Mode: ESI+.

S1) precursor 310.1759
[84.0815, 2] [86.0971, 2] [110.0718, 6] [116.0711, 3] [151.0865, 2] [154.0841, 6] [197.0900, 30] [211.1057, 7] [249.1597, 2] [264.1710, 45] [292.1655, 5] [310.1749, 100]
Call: Tentative composition C15H24N3O4+. Elutes at 3.0 min.
Peaks: 310.1749 C15H24N3O4+ precursor; 292.1655 C15H22N3O3+ (H2O lost); 264.1710 C14H22N3O2+ (CH2O2 lost); 249.1597 C14H21N2O2+ (CH3NO2 lost); 151.0865 C8H11N2O+ (C7H13NO3 lost); 116.0711 C5H10NO2+ (C10H14N2O2 lost); 110.0718 C5H8N3+; 86.0971 C5H12N+; 84.0815 C5H10N+

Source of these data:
Organism: Mus musculus
MS platform: Q Exactive
Study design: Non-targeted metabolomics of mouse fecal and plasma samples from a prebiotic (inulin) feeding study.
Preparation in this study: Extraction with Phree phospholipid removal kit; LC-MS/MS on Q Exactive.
Treatment: inulin prebiotic
Material: feces
Extract: Phree phospholipid removal kit
Dataset: Plasma and Fecal Samples
Tags: metabolomics, plasma
